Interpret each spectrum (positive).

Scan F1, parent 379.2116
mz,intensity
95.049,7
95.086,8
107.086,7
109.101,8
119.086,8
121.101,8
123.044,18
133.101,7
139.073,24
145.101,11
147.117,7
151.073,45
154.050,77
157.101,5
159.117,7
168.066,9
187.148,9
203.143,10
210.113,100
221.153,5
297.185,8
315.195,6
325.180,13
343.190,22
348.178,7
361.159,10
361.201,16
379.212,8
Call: Ion C21H31O6+, likely [M+H]+ of C21H30O6; structure open. Much of the strong signal is not assigned to this ion. Elutes at 225 s.

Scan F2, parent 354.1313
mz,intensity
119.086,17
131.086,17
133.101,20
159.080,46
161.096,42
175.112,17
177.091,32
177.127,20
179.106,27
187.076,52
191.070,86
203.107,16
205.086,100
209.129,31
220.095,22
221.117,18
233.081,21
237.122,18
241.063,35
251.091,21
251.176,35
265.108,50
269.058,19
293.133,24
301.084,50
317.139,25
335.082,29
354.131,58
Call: Reads as calcium adduct ion (CaC11H26N2O8+). Elutes at 225 s.

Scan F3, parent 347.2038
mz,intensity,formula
81.070,8,C6H9+
95.049,6,C6H7O+
95.086,6,C7H11+
107.086,6,C8H11+
109.101,16,C8H13+
119.086,7,C9H11+
121.101,5,C9H13+
123.044,7,C7H7O2+
141.055,8,C7H9O3+
145.101,7,
147.117,6,
151.073,12,
154.050,26,C7H8NO3+ (loss of C6H19N5O2)
159.117,6,
161.133,5,
163.073,100,C6H7N6+ (loss of C7H20O5)
177.089,14,C7H9N6+ (loss of C6H18O5)
187.148,9,
189.164,6,
201.164,7,
207.099,9,
209.115,9,
210.113,25,
221.117,6,
239.125,55,
304.154,11,
311.200,8,
329.211,17,
Call: [M+H]+ of C13H26N6O5; a weak lead is COCNc1nc(N(COC)COC)nc(N(COC)COC)n1 or something close to it. This scan alone may not settle the call. Elutes at 226 s.
Candidates for C13H26N6O5 [M+H]+, with the chance of each: 0.31 COCNc1nc(N(COC)COC)nc(N(COC)COC)n1; 0.69 none of these

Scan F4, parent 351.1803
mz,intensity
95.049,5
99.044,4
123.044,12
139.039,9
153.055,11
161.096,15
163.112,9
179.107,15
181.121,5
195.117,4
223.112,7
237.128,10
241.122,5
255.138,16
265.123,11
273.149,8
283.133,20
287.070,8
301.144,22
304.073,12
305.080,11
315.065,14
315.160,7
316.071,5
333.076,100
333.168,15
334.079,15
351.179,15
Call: Ion C19H27O6+, likely [M+H]+ of C19H26O6; structure open. Elutes at 227 s.

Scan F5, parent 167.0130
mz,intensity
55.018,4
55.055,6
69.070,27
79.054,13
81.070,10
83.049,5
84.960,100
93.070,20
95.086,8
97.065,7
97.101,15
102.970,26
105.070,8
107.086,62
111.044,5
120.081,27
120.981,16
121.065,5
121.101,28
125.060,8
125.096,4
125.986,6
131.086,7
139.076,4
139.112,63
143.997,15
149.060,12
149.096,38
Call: Likely inorganic or metal-containing ion. This scan alone may not settle the call. Elutes at 227 s.

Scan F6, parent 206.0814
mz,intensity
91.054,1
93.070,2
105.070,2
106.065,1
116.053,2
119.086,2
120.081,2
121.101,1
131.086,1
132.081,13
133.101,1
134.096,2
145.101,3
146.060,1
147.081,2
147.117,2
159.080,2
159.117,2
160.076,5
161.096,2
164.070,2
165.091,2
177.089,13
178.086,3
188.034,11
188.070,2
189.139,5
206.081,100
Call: Ion formula probably C11H12NO3+. Elutes at 227 s.

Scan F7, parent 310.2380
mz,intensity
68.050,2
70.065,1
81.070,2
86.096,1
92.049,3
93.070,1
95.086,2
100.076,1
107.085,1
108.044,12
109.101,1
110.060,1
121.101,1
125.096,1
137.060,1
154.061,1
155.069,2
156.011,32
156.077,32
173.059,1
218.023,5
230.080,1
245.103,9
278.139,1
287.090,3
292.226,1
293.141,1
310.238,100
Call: Composition C18H32NO3+; not identified further. This scan alone may not settle the call. Elutes at 227 s.

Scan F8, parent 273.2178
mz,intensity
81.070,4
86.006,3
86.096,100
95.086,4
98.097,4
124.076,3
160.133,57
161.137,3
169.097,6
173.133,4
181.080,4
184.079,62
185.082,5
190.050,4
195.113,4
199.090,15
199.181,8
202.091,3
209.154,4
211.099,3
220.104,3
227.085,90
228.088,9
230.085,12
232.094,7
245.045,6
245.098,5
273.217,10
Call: Ion C14H29N2O3+, likely [M+H]+ of C14H28N2O3; structure open. Elutes at 228 s.

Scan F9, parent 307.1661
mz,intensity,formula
72.081,42,C4H10N+
81.070,4,C6H9+
86.096,3,
95.086,4,
99.044,4,
109.065,4,
112.076,7,C6H10NO+ (loss of C10H13NO3)
114.091,87,C6H12NO+ (loss of C10H11NO3)
115.095,3,
120.081,92,C8H10N+ (loss of C8H13NO4)
121.084,5,
140.071,8,C7H10NO2+ (loss of C9H13NO2)
142.086,25,C7H12NO2+ (loss of C9H11NO2)
149.060,4,
159.065,16,C7H11O4+ (loss of C9H12N2)
163.075,5,C10H11O2+ (loss of C6H12N2O2)
166.086,100,C9H12NO2+ (loss of C7H11NO2)
167.090,5,
172.097,3,
176.069,6,
249.055,4,
262.155,5,
266.082,5,
271.170,4,
276.996,4,
288.196,6,
289.145,3,
289.180,3,
Call: [M+H]+ of C16H22N2O4; a weak lead is Acetyl-valyl-phenylalanine, CC(=O)NC(C(=O)NC(Cc1ccccc1)C(=O)O)C(C)C or something close to it. Likely class: Carboxylic acids and derivatives. Elutes at 228 s.
Candidates for C16H22N2O4 [M+H]+, with the chance of each: 0.55 Acetyl-valyl-phenylalanine, CC(=O)NC(C(=O)NC(Cc1ccccc1)C(=O)O)C(C)C; 0.45 none of these

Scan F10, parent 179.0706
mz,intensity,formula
56.965,13,
57.034,7,C3H5O+ (loss of C7H6O2)
58.065,5,
79.054,5,C6H7+ (loss of C4H4O3)
81.070,4,C6H9+ (loss of C4H2O3)
91.054,8,C7H7+ (loss of C3H4O3)
95.049,30,C6H7O+ (loss of C4H4O2)
97.991,6,
99.044,5,C5H7O2+ (loss of C5H4O)
105.070,29,C8H9+ (loss of C2H2O3)
107.049,5,C7H7O+ (loss of C3H4O2)
111.044,4,C6H7O2+ (loss of C4H4O)
116.002,6,
119.049,20,C8H7O+ (loss of C2H4O2)
119.086,24,
120.044,34,
133.065,30,C9H9O+ (loss of CH2O2)
133.101,20,
134.096,6,
135.044,10,C8H7O2+ (loss of C2H4O)
137.060,10,C8H9O2+ (loss of C2H2O)
138.055,8,
150.091,4,
151.075,8,C9H11O2+ (loss of CO)
152.107,5,
161.060,47,C10H9O2+ (loss of H2O)
161.096,13,
179.070,100,C10H11O3+ (precursor)
Call: Ion C10H11O3+, likely [M+H]+ of C10H10O3; structure open. Elutes at 229 s.

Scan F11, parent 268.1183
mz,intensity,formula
67.054,4,C5H7+
85.065,15,C5H9O+ (loss of C8H9NO4)
131.086,7,C10H11+ (loss of C3H7NO5)
134.097,10,C9H12N+ (loss of C4H6O5)
136.040,5,C7H6NO2+ (loss of C6H12O3)
138.055,79,C7H8NO2+ (loss of C6H10O3)
149.096,4,C10H13O+ (loss of C3H5NO4)
150.091,14,C9H12NO+ (loss of C4H6O4)
152.107,6,C9H14NO+ (loss of C4H4O4)
162.091,20,C10H12NO+ (loss of C3H6O4)
163.073,34,
177.088,35,
179.034,7,C9H7O4+ (loss of C4H11NO)
180.102,5,C10H14NO2+ (loss of C3H4O3)
190.086,12,C11H12NO2+ (loss of C2H6O3)
191.107,5,C12H15O2+ (loss of CH3NO3)
197.045,7,C9H9O5+ (loss of C4H9N)
207.099,8,
209.118,6,C12H17O3+ (loss of CHNO2)
221.081,18,C12H13O4+ (loss of CH5NO)
222.113,22,C12H16NO3+ (loss of CH2O2)
225.128,5,
226.108,8,C11H16NO4+ (loss of C2H2O)
236.092,19,C12H14NO4+ (loss of CH4O)
249.076,20,
249.128,5,
250.080,5,
268.118,100,C13H18NO5+ (precursor)
Call: Ion formula probably C13H18NO5+. Elutes at 230 s.

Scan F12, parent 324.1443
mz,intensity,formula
95.049,24,C6H7O+
100.039,23,C4H6NO2+
107.049,24,C7H7O+
121.101,30,C9H13+
123.044,35,C7H7O2+
124.047,25,
144.066,25,C6H10NO3+ (loss of C10H12O3)
152.034,43,C7H6NO3+ (loss of C9H16O3)
163.075,86,C10H11O2+ (loss of C6H11NO4)
163.112,53,C11H15O+ (loss of C5H7NO5)
164.116,52,
165.118,44,
170.045,31,C7H8NO4+ (loss of C9H14O2)
180.101,23,
181.124,26,
182.127,31,
183.129,33,
188.056,100,C7H10NO5+ (loss of C9H12O)
192.077,24,C11H12O3+•
210.087,67,
244.097,44,C14H14NO3+ (loss of C2H8O3)
259.160,34,
262.108,50,C14H16NO4+ (loss of C2H6O2)
269.144,60,
287.155,81,
288.123,27,C16H18NO4+ (loss of 2 H2O)
305.165,100,
306.134,47,C16H20NO5+ (loss of H2O)
Call: Ion C16H22NO6+, likely [M+H]+ of C16H21NO6; structure open. Elutes at 230 s.

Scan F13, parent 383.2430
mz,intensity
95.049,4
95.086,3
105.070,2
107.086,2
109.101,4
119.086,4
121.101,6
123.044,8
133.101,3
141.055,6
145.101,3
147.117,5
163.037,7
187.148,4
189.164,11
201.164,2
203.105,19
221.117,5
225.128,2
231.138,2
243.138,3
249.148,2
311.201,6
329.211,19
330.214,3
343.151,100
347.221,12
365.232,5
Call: Ion C21H35O6+, likely [M+H]+ of C21H34O6; structure open. Much of the strong signal is not assigned to this ion. Elutes at 231 s.

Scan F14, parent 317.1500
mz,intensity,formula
120.081,14,C8H10N+ (loss of C9H11NO4)
148.076,100,C9H10NO+ (loss of C8H11NO3)
149.079,5,
152.071,2,
170.060,3,
254.070,3,
272.081,21,
290.091,6,
295.097,3,
299.139,16,C17H19N2O3+ (loss of H2O)
Call: Ion formula probably C17H21N2O4+. Elutes at 231 s.

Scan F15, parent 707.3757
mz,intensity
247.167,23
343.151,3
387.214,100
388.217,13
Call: Formula candidates: C39H56NaO10+, score 0.22. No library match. Elutes at 232 s.

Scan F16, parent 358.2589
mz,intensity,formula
62.060,5,C2H8NO+
81.070,6,C6H9+
84.081,3,
95.049,4,C6H7O+
95.086,2,
101.023,4,C4H5O3+
102.091,100,C5H12NO+
103.095,3,
123.044,3,
123.117,17,C9H15+
128.107,4,C7H14NO+
144.081,3,
145.101,5,C11H13+
173.133,4,
177.089,4,
184.170,3,
201.128,5,
219.138,6,
272.081,9,
290.092,2,
295.097,2,
295.170,2,
323.163,4,
341.175,7,
358.259,59,C19H36NO5+ (precursor)
Call: Ion formula probably C19H36NO5+. Elutes at 232 s.
Candidates for C19H35NO5 [M+H]+, with the chance of each: 0.12 CCCCOC(=O)CCC(=O)OC1CC(C)(C)N(CCO)C(C)(C)C1 (in silico); 0.88 none of these

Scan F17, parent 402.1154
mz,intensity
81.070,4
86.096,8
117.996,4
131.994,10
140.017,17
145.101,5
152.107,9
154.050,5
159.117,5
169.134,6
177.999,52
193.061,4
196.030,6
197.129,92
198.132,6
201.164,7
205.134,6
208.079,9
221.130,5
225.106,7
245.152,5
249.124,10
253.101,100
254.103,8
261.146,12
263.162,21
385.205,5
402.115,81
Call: Fragments with one fitting formula: 169.134 C9H17N2O+, 154.050 C7H8NO3+, 152.107 C9H14NO+, 145.101 C11H13+, 86.096 C5H12N+. Formula candidates: C16H24N3O5S2+, score 0.25. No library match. Elutes at 233 s.

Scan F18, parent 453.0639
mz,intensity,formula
86.060,5,
286.063,13,C19H10O3+•
287.070,91,C19H11O3+ (loss of C4H6O5S)
288.075,18,
314.057,7,
315.065,50,C20H11O4+ (loss of C3H6O4S)
316.072,30,
317.076,4,
333.076,13,C20H13O5+ (loss of C3H4O3S)
334.079,2,
343.042,10,C21H11O3S+ (loss of C2H6O5)
361.053,2,
371.037,30,
372.040,5,
389.048,7,C22H13O5S+ (loss of CH2O2 + H2O)
399.032,10,
417.043,7,C23H13O6S+ (loss of 2 H2O)
435.053,100,C23H15O7S+ (loss of H2O)
436.057,18,
453.064,8,C23H17O8S+ (precursor)
Call: Ion C23H17O8S+, likely [M+H]+ of C23H16O8S; structure open. Elutes at 233 s.

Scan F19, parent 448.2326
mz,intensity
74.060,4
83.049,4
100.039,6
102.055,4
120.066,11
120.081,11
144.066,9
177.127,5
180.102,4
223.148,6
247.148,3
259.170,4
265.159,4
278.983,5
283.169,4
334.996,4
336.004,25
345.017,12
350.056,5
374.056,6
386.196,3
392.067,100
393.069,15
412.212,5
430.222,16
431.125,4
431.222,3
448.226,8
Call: Composition C24H34NO7+; not identified further. This scan alone may not settle the call. Much of the strong signal is not assigned to this ion. Elutes at 234 s.

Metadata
Organism or sample type: Alternaria
MS platform: Q Exactive
Time: 3 weeks
Material: fungal culture extract
Extract: ethyl acetate
Method: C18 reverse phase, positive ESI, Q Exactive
Title: Chemical and Genetic Fungal Diversity
Keywords: LCMS, ALTERNARIA
